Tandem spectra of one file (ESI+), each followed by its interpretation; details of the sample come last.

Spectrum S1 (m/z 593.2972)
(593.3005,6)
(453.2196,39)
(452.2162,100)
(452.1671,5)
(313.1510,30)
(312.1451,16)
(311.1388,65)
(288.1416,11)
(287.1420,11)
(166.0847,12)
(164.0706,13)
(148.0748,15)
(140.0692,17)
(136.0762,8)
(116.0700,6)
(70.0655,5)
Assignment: Ion C32H41N4O7+, likely [M+H]+ of C32H40N4O7; structure open. Likely class: Tetrapyrroles and derivatives. Estimated probability 0.86. Elutes at 216 s.
Fragment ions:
- 70.0655 C4H8N+
- 116.0700 C5H10NO2+
- 136.0762 C8H10NO+
- 140.0692 C7H10NO2+
- 148.0748 C9H10NO+
- 164.0706 C9H10NO2+
- 166.0847 C9H12NO2+
- 287.1420 C21H19O+
- 288.1416 C13H22NO6+
- 311.1388 C18H19N2O3+
- 452.1671 C25H26NO7+
- 452.2162 C25H30N3O5+
- 593.3005 C32H41N4O7+ (precursor)

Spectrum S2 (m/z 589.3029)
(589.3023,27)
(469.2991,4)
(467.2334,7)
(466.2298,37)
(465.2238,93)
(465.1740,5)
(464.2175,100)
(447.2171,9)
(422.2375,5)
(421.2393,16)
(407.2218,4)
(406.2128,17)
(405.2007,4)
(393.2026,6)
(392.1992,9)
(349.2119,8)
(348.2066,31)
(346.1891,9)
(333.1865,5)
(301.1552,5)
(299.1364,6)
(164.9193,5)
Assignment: Ion C33H41N4O6+, likely [M+H]+ of C33H40N4O6; structure open. Likely class: Tetrapyrroles and derivatives. Estimated probability 0.86. Elutes at 278 s.
Fragment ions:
- 299.1364 C17H19N2O3+
- 346.1891 C22H24N3O+
- 348.2066 C22H26N3O+
- 392.1992 C28H26NO+
- 405.2007 C21H29N2O6+
- 421.2393 C28H29N4+
- 465.1740 C24H25N4O6+
- 465.2238 C28H33O6+
- 589.3023 C33H41N4O6+ (precursor)
Ranked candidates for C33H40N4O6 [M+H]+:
- CC=C1C(=CC2=NC(=Cc3[nH]c(CC4NC(=O)C(CC)=C4C)c(C)c3CCC(=O)O)C(CCC(=O)O)=C2C)NC(=O)C1C (in silico) 13%
- none of these 87%

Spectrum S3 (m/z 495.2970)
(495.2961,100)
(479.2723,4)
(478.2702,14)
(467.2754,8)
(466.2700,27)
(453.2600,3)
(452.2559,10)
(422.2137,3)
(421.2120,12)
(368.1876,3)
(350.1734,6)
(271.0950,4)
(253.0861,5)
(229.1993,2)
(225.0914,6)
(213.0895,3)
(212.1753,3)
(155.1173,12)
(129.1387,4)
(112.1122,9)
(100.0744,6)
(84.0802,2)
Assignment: Ion C28H39N4O4+, likely [M+H]+ of C28H38N4O4; structure open. Likely class: Macrolactams. Estimated probability 0.76. Elutes at 170 s.
Fragment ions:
- 84.0802 C5H10N+
- 100.0744 C5H10NO+
- 112.1122 C7H14N+
- 129.1387 C7H17N2+
- 155.1173 C8H15N2O+
- 212.1753 C11H22N3O+
- 213.0895 C14H13O2+
- 225.0914 C15H13O2+
- 253.0861 C16H13O3+
- 350.1734 C22H24NO3+
- 368.1876 C25H24N2O+•
- 421.2120 C25H29N2O4+ loss of C3H10N2
- 466.2700 C27H36N3O4+ loss of CH3N
- 478.2702 C28H36N3O4+ loss of NH3
- 495.2961 C28H39N4O4+ (precursor)
Ranked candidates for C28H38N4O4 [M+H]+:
- O=C1CC2NCCCNCCCCN(CCCN1)C(=O)CCc1ccc(O)c(c1)Oc1ccc2cc1 (in silico) 17%
- none of these 83%

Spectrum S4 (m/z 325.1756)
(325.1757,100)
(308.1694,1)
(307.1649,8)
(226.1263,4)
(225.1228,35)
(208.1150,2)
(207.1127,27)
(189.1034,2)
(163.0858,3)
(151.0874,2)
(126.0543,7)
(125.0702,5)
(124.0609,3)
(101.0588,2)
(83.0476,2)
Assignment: Ion C16H25N2O5+, likely [M+H]+ of C16H24N2O5; structure open. A better scan would help confirm this. Estimated probability 0.73. Elutes at 165 s.
Fragment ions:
- 101.0588 C5H9O2+
- 124.0609 C3H10NO4+
- 125.0702 C6H9N2O+
- 126.0543 C6H8NO2+
- 163.0858 C9H11N2O+
- 207.1127 C11H15N2O2+
- 225.1228 C11H17N2O3+
- 307.1649 C16H23N2O4+ loss of H2O
- 325.1757 C16H25N2O5+ (precursor)
Ranked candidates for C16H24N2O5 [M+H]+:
- Z-DAP(BOC)-OL, CC(C)(C)OC(=O)NCC(CO)NC(=O)OCc1ccccc1 9%
- CC(C)(C)OC(=O)NC(CO)CNC(=O)OCc1ccccc1 6%
- none of these 85%

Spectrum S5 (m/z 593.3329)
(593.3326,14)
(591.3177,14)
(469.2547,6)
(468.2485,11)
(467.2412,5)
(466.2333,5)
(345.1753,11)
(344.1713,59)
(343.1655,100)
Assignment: Ion C33H45N4O6+, likely [M+H]+ of C33H44N4O6; structure open. Likely class: Tetrapyrroles and derivatives. Estimated probability 0.88. Elutes at 248 s.
Fragment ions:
- 344.1713 C19H24N2O4+•
- 467.2412 C28H35O6+
- 469.2547 C28H37O6+
- 593.3326 C33H45N4O6+ (precursor)
Ranked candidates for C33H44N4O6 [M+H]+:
- CCC1=C(C)C(=O)NC1CC1=NC(=Cc2[nH]c(CC3NC(=O)C(CC)C3C)c(C)c2CCC(=O)O)C(CCC(=O)O)=C1C (in silico) 12%
- CCC=C(C)C(Cc1[nH]c(C=C2N=C(CC3NC(=O)C(C)=C3CC)C(C)=C2CCC(=O)O)c(CCC(=O)O)c1C)NC=O 4%
- none of these 84%

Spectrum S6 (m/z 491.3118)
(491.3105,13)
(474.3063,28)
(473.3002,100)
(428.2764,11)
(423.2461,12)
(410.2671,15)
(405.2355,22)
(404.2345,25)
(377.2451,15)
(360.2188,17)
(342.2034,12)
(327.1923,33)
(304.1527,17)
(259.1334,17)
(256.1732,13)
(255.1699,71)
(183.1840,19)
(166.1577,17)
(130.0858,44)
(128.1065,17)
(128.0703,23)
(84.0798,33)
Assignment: Tentative composition C27H43N2O6+. Estimated probability 0.77. Elutes at 294 s.
Fragment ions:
- 84.0798 C5H10N+
- 128.0703 C6H10NO2+
- 128.1065 C7H14NO+
- 130.0858 C6H12NO2+
- 166.1577 C11H20N+
- 183.1840 C11H23N2+
- 255.1699 C13H23N2O3+
- 259.1334 C16H19O3+
- 304.1527 C17H22NO4+
- 327.1923 C21H27O3+
- 342.2034 C21H28NO3+
- 360.2188 C24H28N2O+•
- 377.2451 C26H33O2+
- 404.2345 C27H32O3+•
- 405.2355 C22H33N2O5+ loss of C5H10O
- 410.2671 C26H36NO3+ loss of CH7NO3
- 423.2461 C22H35N2O6+ loss of C5H8
- 428.2764 C26H38NO4+ loss of CH5NO2
- 473.3002 C27H41N2O5+ loss of H2O
- 491.3105 C27H43N2O6+ (precursor)

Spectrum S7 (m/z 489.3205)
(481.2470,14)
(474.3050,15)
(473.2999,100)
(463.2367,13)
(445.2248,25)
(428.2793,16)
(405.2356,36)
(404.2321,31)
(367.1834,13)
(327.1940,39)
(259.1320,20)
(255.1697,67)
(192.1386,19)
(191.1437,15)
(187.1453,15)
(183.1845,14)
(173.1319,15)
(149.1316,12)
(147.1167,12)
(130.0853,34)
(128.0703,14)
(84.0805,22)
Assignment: Fragments with one fitting formula: 173.1319 C13H17+, 149.1316 C11H17+, 147.1167 C11H15+, 84.0805 C5H10N+. Commonly read as 84.0805 (lysine or pipecolate immonium), though other structures fit. Elutes at 294 s.

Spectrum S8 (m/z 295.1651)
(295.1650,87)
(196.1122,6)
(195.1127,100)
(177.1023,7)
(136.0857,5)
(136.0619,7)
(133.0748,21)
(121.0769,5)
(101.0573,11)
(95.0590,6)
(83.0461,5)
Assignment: Tentative composition C15H23N2O4+. Estimated probability 0.61. Elutes at 141 s.
Fragment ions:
- 95.0590 C5H7N2+
- 133.0748 C8H9N2+
- 177.1023 C10H13N2O+
- 195.1127 C10H15N2O2+
- 196.1122 C14H14N+ loss of CH9NO4
- 295.1650 C15H23N2O4+ (precursor)

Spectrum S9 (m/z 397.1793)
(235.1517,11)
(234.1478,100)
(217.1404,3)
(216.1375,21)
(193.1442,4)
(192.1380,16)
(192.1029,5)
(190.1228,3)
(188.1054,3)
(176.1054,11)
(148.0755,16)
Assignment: Tentative composition C19H29N2O5S+. Estimated probability 0.56. Elutes at 219 s.
Fragment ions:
- 148.0755 C9H10NO+
- 176.1054 C11H14NO+
- 192.1380 C12H18NO+
- 216.1375 C14H18NO+
- 234.1478 C14H20NO2+

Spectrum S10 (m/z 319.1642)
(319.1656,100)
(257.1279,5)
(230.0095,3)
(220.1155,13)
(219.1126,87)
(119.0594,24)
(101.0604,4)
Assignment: Fragments with one fitting formula: 119.0594 C7H7N2+. Ranked ion formulas (unconfirmed): C17H23N2O4+ (score 0.25, explains 69%). Elutes at 153 s.

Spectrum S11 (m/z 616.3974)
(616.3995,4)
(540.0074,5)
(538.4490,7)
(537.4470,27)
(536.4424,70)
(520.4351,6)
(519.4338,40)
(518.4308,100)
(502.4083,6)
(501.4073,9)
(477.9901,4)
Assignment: Ion C31H58N3O7S+, likely [M+H]+ of C31H57N3O7S; structure open. Likely class: Steroids and steroid derivatives. Estimated probability 0.80. Elutes at 241 s.
Fragment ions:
- 501.4073 C28H57N2O3S+
- 502.4083 C28H56NO6+
- 518.4308 C31H56N3O3+ loss of H2O4S
- 536.4424 C31H58N3O4+ loss of SO3
- 616.3995 C31H58N3O7S+ (precursor)
Ranked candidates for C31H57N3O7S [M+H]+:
- CC(CCC(=O)NCCCCNCCCN)C1CCC2C3C(O)CC4CC(OS(=O)(=O)O)CCC4(C)C3CC(O)C12C (in silico) 11%
- CC(CCC(=O)NCCCNCCCCN)C1CCC2C3C(O)CC4CC(OS(=O)(=O)O)CCC4(C)C3CC(O)C12C (in silico) 5%
- CC(CCC(=O)NCCCCNCCCN)C1CCC2C3C(OS(=O)(=O)O)CC4CC(O)CCC4(C)C3CC(O)C12C (in silico) 5%
- none of these 79%

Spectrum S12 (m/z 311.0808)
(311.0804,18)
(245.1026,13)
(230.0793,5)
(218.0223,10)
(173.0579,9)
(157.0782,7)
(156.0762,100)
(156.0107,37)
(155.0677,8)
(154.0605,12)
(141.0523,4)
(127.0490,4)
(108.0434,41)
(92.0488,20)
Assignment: Likely Sulfadimethoxine, COc1cc(NS(=O)(=O)c2ccc(N)cc2)nc(OC)n1 (C12H14N4O4S, [M+H]+). Likely class: Benzene and substituted derivatives. Estimated probability 0.79. Elutes at 234 s.
Fragment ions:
- 92.0488 C6H6N+ from *c1ccc(N)cc1
- 108.0434 C6H6NO+
- 127.0490 C5H7N2O2+
- 154.0605 C6H8N3O2+ from *Nc1cc(OC)nc(OC)n1
- 156.0107 C6H6NO2S+ from *S(=O)(=O)c1ccc(N)cc1
- 156.0762 C6H10N3O2+ from *Nc1cc(OC)nc(OC)n1
- 218.0223 C6H8N3O4S+ from *S(=O)(=O)Nc1cc(OC)nc(OC)n1
- 245.1026 C12H13N4O2+ loss of H2O2S
- 311.0804 C12H15N4O4S+ (precursor)
Ranked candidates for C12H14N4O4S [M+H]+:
- Sulfadimethoxine, COc1cc(NS(=O)(=O)c2ccc(N)cc2)nc(OC)n1 79%
- sulphamoprine, COc1cc(OC)nc(NS(=O)(=O)c2ccc(N)cc2)n1 9%
- Sulfadoxine, COc1ncnc(NS(=O)(=O)c2ccc(N)cc2)c1OC 5%
- none of these 7%

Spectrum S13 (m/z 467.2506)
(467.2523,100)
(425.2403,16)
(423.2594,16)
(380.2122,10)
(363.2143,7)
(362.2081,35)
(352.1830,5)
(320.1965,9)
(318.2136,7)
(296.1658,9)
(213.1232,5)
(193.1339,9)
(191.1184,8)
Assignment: Losses from the precursor: C2H2O to 425.2403, CO2 to 423.2594. Elutes at 150 s.

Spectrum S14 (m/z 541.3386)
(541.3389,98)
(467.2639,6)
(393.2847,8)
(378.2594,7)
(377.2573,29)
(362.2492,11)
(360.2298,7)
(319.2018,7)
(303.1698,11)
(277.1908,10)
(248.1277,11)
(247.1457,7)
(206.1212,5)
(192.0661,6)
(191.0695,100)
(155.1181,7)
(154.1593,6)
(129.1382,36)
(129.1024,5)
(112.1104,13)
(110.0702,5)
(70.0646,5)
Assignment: Ion C30H45N4O5+, likely [M+H]+ of C30H44N4O5; structure open. Estimated probability 0.87. Elutes at 173 s.
Fragment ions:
- 70.0646 C4H8N+
- 110.0702 C5H8N3+
- 112.1104 C7H14N+
- 129.1024 C6H13N2O+
- 129.1382 C7H17N2+
- 154.1593 C10H20N+
- 155.1181 C8H15N2O+
- 191.0695 C11H11O3+
- 247.1457 C19H19+
- 248.1277 C14H18NO3+
- 277.1908 C16H25N2O2+
- 303.1698 C17H23N2O3+
- 319.2018 C18H27N2O3+
- 360.2298 C25H30NO+
- 377.2573 C25H33N2O+
- 393.2847 C21H37N4O3+
- 467.2639 C26H35N4O4+ loss of C4H10O
- 541.3389 C30H45N4O5+ (precursor)

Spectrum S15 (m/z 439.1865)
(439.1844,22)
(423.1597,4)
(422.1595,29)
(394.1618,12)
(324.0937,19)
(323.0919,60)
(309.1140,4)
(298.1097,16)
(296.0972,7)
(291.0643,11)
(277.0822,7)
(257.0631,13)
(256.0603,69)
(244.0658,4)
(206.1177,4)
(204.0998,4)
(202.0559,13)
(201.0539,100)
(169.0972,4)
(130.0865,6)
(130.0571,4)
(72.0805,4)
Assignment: Ion C24H27N2O6+, likely [M+H]+ of C24H26N2O6; structure open. Estimated probability 0.85. Elutes at 196 s.
Fragment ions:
- 72.0805 C4H10N+
- 130.0865 C6H12NO2+
- 169.0972 C8H13N2O2+
- 201.0539 C12H9O3+
- 204.0998 C12H14NO2+
- 206.1177 C12H16NO2+
- 256.0603 C14H10NO4+
- 277.0822 C13H13N2O5+
- 291.0643 C18H11O4+
- 394.1618 C23H24NO5+ loss of CH3NO
- 422.1595 C24H24NO6+ loss of NH3
- 439.1844 C24H27N2O6+ (precursor)

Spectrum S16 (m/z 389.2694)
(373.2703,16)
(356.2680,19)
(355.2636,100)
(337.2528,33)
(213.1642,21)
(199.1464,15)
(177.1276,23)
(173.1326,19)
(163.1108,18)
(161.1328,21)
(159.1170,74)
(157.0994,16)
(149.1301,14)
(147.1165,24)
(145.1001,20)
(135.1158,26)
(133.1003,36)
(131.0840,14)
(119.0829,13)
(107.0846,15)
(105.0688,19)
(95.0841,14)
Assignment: Ion formula C24H37O4+; adduct and structure open. Likely class: Steroids and steroid derivatives. Estimated probability 0.99. Elutes at 297 s.
Fragment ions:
- 95.0841 C7H11+
- 105.0688 C8H9+
- 107.0846 C8H11+
- 131.0840 C10H11+
- 133.1003 C10H13+
- 135.1158 C10H15+
- 145.1001 C11H13+
- 147.1165 C11H15+
- 157.0994 C12H13+
- 159.1170 C12H15+
- 161.1328 C12H17+
- 163.1108 C11H15O+
- 173.1326 C13H17+
- 177.1276 C12H17O+
- 199.1464 C15H19+
- 213.1642 C16H21+

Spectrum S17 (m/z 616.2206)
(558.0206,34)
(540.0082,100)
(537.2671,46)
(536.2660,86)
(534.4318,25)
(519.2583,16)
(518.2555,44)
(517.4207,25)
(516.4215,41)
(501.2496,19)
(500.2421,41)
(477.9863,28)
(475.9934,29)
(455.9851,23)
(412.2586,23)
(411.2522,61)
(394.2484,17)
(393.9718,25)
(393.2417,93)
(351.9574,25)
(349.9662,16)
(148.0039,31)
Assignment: Ion C26H43NNaO10S2+, likely [M+Na]+ of C26H43NO10S2; structure open. Likely class: Steroids and steroid derivatives. Estimated probability 0.94. Elutes at 227 s.
Fragment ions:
- 148.0039 C2H7NNaO3S+
- 518.2555 C26H41NNaO6S+ loss of H2O4S
- 536.2660 C26H43NNaO7S+ loss of SO3
- 537.2671 C26H42NaO10+ loss of HNS2

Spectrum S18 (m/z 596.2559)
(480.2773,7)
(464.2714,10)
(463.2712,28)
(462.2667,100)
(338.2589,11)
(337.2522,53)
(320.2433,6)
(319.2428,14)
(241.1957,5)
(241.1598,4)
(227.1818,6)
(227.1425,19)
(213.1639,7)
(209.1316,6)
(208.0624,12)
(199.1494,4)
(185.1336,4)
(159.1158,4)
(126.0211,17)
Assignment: [M+H]+ of C26H45NO10S2; a weak lead is 3-Sulfocholyltaurine, CC(CCC(=O)NCCS(=O)(=O)O)C1CCC2C3C(O)CC4CC(OS(=O)(=O)O)CCC4(C)C3CC(O)C12C or something close to it. Likely class: Steroids and steroid derivatives. Estimated probability 0.52. Elutes at 235 s.
Fragment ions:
- 126.0211 C2H8NO3S+
- 199.1494 C12H23S+
- 208.0624 C7H14NO4S+
- 209.1316 C16H17+
- 213.1639 C16H21+
- 227.1425 C16H19O+
- 227.1818 C14H27S+
- 241.1957 C15H29S+
- 319.2428 C21H35S+
- 338.2589 C24H34O+•
Ranked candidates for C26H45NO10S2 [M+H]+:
- 3-Sulfocholyltaurine, CC(CCC(=O)NCCS(=O)(=O)O)C1CCC2C3C(O)CC4CC(OS(=O)(=O)O)CCC4(C)C3CC(O)C12C 40%
- CC(CCC(=O)NCCS(=O)(=O)O)C1CCC2C3C(OS(=O)(=O)O)CC4CC(O)CCC4(C)C3CC(O)C12C 13%
- CC(CCC(=O)NCCS(=O)(=O)O)C1CCC2C3C(OS(=O)(=O)O)C(O)C4CC(O)CCC4(C)C3CCC12C 6%
- none of these 41%

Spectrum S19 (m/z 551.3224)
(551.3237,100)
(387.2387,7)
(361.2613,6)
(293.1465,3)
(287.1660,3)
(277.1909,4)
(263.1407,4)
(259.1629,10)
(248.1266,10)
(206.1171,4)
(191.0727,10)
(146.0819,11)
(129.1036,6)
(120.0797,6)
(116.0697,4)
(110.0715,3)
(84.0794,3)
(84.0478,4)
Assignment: Ion C31H43N4O5+, likely [M+H]+ of C31H42N4O5; structure open. Estimated probability 0.78. Elutes at 209 s.
Fragment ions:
- 84.0794 C5H10N+
- 110.0715 C5H8N3+
- 116.0697 C5H10NO2+
- 120.0797 C8H10N+
- 191.0727 C14H9N+•
- 206.1171 C12H16NO2+
- 248.1266 C14H18NO3+
- 259.1629 C12H23N2O4+
- 263.1407 C19H19O+
- 277.1909 C16H25N2O2+
- 287.1660 C21H21N+•
- 293.1465 C15H21N2O4+
- 361.2613 C25H33N2+
- 551.3237 C31H43N4O5+ (precursor)
Ranked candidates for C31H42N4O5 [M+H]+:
- COc1ccc(C=CC(=O)N2CCCCN(C=O)CCCNC(c3ccccc3)CC(=O)NCCC2)cc1OC (in silico) 17%
- none of these 83%

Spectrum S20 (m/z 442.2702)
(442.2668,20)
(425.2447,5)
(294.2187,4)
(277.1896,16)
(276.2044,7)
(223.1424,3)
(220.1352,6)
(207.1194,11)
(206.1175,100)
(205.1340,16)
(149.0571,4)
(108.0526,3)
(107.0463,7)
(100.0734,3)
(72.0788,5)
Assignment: Ion C25H36N3O4+, likely [M+H]+ of C25H35N3O4; structure open. Likely class: Phenols. Estimated probability 0.86. Elutes at 186 s.
Fragment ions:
- 205.1340 C12H17N2O+
- 206.1175 C12H16NO2+
- 276.2044 C16H26N3O+
- 277.1896 C16H25N2O2+
- 442.2668 C25H36N3O4+ (precursor)
Ranked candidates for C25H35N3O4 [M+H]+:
- NCCCCN(CCCNC(=O)CCc1ccc(O)cc1)C(=O)CCc1ccc(O)cc1 (in silico) 11%
- O=C(CCc1ccc(O)cc1)NCCCCNCCCNC(=O)CCc1ccc(O)cc1 (in silico) 5%
- none of these 84%

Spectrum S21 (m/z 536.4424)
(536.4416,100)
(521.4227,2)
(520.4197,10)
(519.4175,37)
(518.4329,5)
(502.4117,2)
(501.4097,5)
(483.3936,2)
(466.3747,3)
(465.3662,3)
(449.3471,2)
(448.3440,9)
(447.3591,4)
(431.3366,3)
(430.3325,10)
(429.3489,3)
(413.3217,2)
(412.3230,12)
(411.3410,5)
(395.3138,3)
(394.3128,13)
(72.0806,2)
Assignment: Ion C31H58N3O4+, likely [M+H]+ of C31H57N3O4; structure open. Elutes at 240 s.

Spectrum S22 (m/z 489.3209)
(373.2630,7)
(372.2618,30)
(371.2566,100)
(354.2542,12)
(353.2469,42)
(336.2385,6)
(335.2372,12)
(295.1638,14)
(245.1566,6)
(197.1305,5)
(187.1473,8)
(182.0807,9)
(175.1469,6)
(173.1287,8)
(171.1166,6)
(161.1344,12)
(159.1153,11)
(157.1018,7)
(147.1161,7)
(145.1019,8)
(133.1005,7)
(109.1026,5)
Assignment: Ion C29H45O6+, likely [M+H]+ of C29H44O6; structure open. A better scan would help confirm this. Estimated probability 0.76. Elutes at 268 s.
Fragment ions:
- 133.1005 C10H13+
- 147.1161 C11H15+
- 159.1153 C12H15+
- 171.1166 C13H15+
- 175.1469 C13H19+
- 187.1473 C14H19+
- 197.1305 C15H17+
- 353.2469 C24H33O2+
- 354.2542 C24H34O2+•
- 371.2566 C24H35O3+
Ranked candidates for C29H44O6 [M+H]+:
- CC1(C)CCC2(C(=O)O)CCC3=C(CCC4C3(C)CCC3C4(C)CC(O)C(O)C3(C)C(=O)O)C2C1 26%
- none of these 74%

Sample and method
Organism or sample type: Mus musculus
MS platform: maXis
Preparation in this study: Extraction with 50% MeOH containing sulfamethazine, resuspended in 50% MeOH; C18 reversed-phase UHPLC, Bruker maXis Impact, positive mode LC-MS/MS.
Genotype: ChAT-Cre
Treatment: DREADD stimulation
Extract: 50% methanol
Time: post-injection day 5
Method: C18 UHPLC maXis positive
Latitude and longitude as deposited: 34.15 N, 118.14 W
Material: fecal pellet
Study: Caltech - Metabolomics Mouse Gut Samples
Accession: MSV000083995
